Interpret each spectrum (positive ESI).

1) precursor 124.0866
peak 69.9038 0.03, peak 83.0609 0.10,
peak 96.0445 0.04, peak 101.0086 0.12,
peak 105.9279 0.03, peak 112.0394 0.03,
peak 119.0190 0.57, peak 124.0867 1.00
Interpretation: Composition C6H10N3+; not identified further. This scan alone may not settle the call. tR 842 s.

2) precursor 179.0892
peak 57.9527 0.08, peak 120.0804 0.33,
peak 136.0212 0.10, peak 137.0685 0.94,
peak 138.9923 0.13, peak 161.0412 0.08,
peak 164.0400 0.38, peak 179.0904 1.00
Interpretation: Tentative composition C6H12N4NaO+. Another ion of the same compound would help confirm this. Confidence 0.80. tR 851 s.
Assigned peaks: 137.0685 C5H10N2NaO+ loss of CH2N2 | 179.0904 C6H12N4NaO+ (precursor)

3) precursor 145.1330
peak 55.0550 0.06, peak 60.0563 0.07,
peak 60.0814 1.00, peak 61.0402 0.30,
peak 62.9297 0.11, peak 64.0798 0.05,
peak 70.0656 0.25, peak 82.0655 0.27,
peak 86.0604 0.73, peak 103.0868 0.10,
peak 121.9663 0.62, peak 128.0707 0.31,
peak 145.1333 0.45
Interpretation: Ion C7H17N2O+, likely [M+H]+ of C7H16N2O; structure open. Confidence 0.86. tR 858 s.
Assigned peaks: 55.0550 C4H7+ loss of C3H10N2O | 60.0814 C3H10N+ loss of C4H7NO | 70.0656 C4H8N+ loss of C3H9NO | 82.0655 C5H8N+ loss of C2H9NO | 86.0604 C4H8NO+ loss of C3H9N | 103.0868 C4H11N2O+ loss of C3H6 | 145.1333 C7H17N2O+ (precursor)

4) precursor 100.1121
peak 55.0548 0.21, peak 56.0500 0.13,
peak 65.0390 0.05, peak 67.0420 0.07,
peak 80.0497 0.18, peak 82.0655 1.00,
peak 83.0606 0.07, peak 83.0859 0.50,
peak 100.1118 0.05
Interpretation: Ion C6H14N+, likely [M+H]+ of C6H13N; structure open. tR 860 s.

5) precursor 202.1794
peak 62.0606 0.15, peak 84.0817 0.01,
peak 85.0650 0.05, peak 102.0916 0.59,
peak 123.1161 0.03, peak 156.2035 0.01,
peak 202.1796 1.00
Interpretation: Tentatively 4-Hydroxy-1-(2-hydroxyethyl)-2,2,6,6-tetramethylpiperidine, CC1(C)CC(O)CC(C)(C)N1CCO or a related isomer (C11H23NO2, [M+H]+). Likely class: Piperidines. Confidence 0.53. tR 866 s.
Candidates for C11H23NO2 [M+H]+, with the chance of each: 0.39 4-Hydroxy-1-(2-hydroxyethyl)-2,2,6,6-tetramethylpiperidine, CC1(C)CC(O)CC(C)(C)N1CCO | 0.04 1-(2-hydroxyethyl)-2,2,5,6-tetramethylpiperidin-4-ol, CC1C(O)CC(C)(C)N(CCO)C1C | 0.04 1-(2-hydroxyethyl)-2,2,5,5-tetramethylpiperidin-4-ol, CC1(C)CN(CCO)C(C)(C)CC1O | 0.53 not listed
Assigned peaks: 62.0606 C2H8NO+ | 85.0650 C5H9O+ | 102.0916 C5H12NO+ | 123.1161 C9H15+ loss of C2H9NO2 | 202.1796 C11H24NO2+ (precursor)

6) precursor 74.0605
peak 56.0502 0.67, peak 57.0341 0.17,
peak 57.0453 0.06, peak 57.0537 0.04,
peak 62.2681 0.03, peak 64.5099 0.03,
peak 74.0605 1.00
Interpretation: Tentative composition C3H8NO+. Confidence 0.89. tR 872 s.
Candidates for C3H7NO [M+H]+, with the chance of each: 0.15 2-aminoprop-2-en-1-ol, C=C(N)CO | 0.11 N-Methylacetamide, CNC(C)=O | 0.09 Propanamide, CCC(N)=O | 0.08 3-aminoprop-2-en-1-ol, NC=CCO | 0.07 Aminoacetone, CC(=O)CN | 0.50 not listed
Assigned peaks: 56.0502 C3H6N+ loss of H2O | 57.0341 C3H5O+ loss of NH3 | 74.0605 C3H8NO+ (precursor)

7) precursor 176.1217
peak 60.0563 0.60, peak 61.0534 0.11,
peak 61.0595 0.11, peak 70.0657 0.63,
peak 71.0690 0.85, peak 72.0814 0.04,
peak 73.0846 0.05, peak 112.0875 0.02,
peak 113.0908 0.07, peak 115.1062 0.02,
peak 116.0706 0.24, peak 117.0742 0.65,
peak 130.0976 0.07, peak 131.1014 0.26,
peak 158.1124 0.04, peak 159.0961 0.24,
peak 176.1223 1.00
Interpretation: Composition C6H15N4O2+; not identified further. What was isolated is the M+1 isotope of that ion. tR 878 s.

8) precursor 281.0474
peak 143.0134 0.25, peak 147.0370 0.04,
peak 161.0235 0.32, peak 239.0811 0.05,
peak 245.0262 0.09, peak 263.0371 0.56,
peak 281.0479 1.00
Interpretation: Likely calcium adduct ion: CaC15H13O3+. Confidence 0.80. tR 878 s.

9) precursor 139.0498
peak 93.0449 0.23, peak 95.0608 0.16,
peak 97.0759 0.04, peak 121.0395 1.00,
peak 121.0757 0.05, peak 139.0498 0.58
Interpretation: [M+H]+ of C6H6N2O2; best candidate, uncertain: Urocanic acid, O=C(O)C=Cc1cnc[nH]1. Likely class: Azoles. Confidence 0.51. tR 880 s.
Candidates for C6H6N2O2 [M+H]+, with the chance of each: 0.51 Urocanic acid, O=C(O)C=Cc1cnc[nH]1 | 0.49 not listed
Assigned peaks: 93.0449 C5H5N2+ loss of CH2O2 | 95.0608 C5H7N2+ loss of CO2 | 121.0395 C6H5N2O+ loss of H2O | 139.0498 C6H7N2O2+ (precursor)

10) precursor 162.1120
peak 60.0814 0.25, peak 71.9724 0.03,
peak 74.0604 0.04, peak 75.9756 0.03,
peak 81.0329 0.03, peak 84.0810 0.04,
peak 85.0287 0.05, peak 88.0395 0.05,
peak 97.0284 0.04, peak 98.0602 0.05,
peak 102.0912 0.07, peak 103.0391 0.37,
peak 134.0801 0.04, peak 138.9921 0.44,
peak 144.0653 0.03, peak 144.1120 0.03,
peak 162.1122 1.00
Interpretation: Composition C7H16NO3+; not identified further. Confidence 1.00. tR 885 s.
Assigned peaks: 60.0814 C3H10N+ | 74.0604 C3H8NO+ loss of C4H8O2 | 81.0329 C5H5O+ loss of C2H11NO2 | 84.0810 C5H10N+ loss of C2H6O3 | 85.0287 C4H5O2+ loss of C3H11NO | 88.0395 C3H6NO2+ loss of C4H10O | 98.0602 C5H8NO+ loss of C2H8O2 | 102.0912 C5H12NO+ loss of C2H4O2 | 103.0391 C4H7O3+ loss of C3H9N | 162.1122 C7H16NO3+ (precursor)

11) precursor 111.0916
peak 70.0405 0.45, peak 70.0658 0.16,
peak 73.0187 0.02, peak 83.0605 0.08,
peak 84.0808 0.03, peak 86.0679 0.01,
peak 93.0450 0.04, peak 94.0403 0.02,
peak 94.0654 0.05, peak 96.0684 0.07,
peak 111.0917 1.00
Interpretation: Tentative composition C6H11N2+. tR 886 s.

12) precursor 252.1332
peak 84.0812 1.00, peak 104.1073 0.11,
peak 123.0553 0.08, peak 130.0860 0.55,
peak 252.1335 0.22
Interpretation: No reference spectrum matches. Tentative formulas, best first: C12H18N3O3+ (score 0.90, explains 91%). The first would be C12H17N3O3 as [M+H]+. If C12H18N3O3+: fragment formulas: 130.0860 C6H12NO2+, 123.0553 C6H7N2O+, 104.1073 C5H14NO+, 84.0812 C5H10N+. tR 886 s.

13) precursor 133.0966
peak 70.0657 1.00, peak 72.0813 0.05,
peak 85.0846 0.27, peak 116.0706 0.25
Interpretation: Ion C5H13N2O2+, likely [M+H]+ of C5H12N2O2; structure open. Likely class: Carboxylic acids and derivatives. Confidence 0.85. tR 889 s.
Candidates, with the chance of each: 0.30 Ornithine, NCCCC(N)C(=O)O as [M+H]+ | 0.09 Proline, O=C(O)C1CCCN1 as [M+NH4]+ | 0.04 2-(1-aminoethylamino)propanoic acid, CC(N)NC(C)C(=O)O as [M+H]+ | 0.57 not listed
Assigned peaks: 70.0657 C4H8N+ loss of CH5NO2 | 72.0813 C4H10N+ loss of CH3NO2 | 116.0706 C5H10NO2+ loss of NH3

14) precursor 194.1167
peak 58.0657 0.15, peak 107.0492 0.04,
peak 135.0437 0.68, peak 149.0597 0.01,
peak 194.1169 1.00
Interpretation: [M]+ of C11H16NO2; best candidate, uncertain: (4-carboxyphenyl)methyl-trimethylazanium, C[N+](C)(C)Cc1ccc(C(=O)O)cc1. Confidence 0.58. tR 889 s.
Candidates for C11H16NO2 [M]+, with the chance of each: 0.58 (4-carboxyphenyl)methyl-trimethylazanium, C[N+](C)(C)Cc1ccc(C(=O)O)cc1 | 0.06 (3-carboxyphenyl)methyl-trimethylazanium, C[N+](C)(C)Cc1cccc(C(=O)O)c1 | 0.36 not listed
Assigned peaks: 58.0657 C3H8N+ | 107.0492 C7H7O+ loss of C4H9NO | 135.0437 C8H7O2+ loss of C3H9N | 194.1169 C11H16NO2+ (precursor)

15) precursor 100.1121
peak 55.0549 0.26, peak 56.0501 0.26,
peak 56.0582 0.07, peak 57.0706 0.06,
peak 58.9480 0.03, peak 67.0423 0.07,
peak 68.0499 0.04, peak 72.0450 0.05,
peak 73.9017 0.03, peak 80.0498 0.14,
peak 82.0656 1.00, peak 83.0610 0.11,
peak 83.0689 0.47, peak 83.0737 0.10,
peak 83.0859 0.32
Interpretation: Ion C6H14N+, likely [M+H]+ of C6H13N; structure open. tR 902 s.

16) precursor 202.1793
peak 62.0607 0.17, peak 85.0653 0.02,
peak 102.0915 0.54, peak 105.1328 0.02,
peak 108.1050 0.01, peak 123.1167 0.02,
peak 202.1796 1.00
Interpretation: Tentatively 4-Hydroxy-1-(2-hydroxyethyl)-2,2,6,6-tetramethylpiperidine, CC1(C)CC(O)CC(C)(C)N1CCO or a related isomer (C11H23NO2, [M+H]+). Likely class: Piperidines. Confidence 0.53. tR 903 s.
Candidates for C11H23NO2 [M+H]+, with the chance of each: 0.39 4-Hydroxy-1-(2-hydroxyethyl)-2,2,6,6-tetramethylpiperidine, CC1(C)CC(O)CC(C)(C)N1CCO | 0.04 1-(2-hydroxyethyl)-2,2,5,6-tetramethylpiperidin-4-ol, CC1C(O)CC(C)(C)N(CCO)C1C | 0.04 1-(2-hydroxyethyl)-2,2,5,5-tetramethylpiperidin-4-ol, CC1(C)CN(CCO)C(C)(C)CC1O | 0.53 not listed
Assigned peaks: 62.0607 C2H8NO+ | 85.0653 C5H9O+ | 102.0915 C5H12NO+ | 202.1796 C11H24NO2+ (precursor)

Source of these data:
Sample origin: Homo sapiens
MS platform: Q-Exactive HF
Treatment: before mindfulness training (control)
Time: before training
Study: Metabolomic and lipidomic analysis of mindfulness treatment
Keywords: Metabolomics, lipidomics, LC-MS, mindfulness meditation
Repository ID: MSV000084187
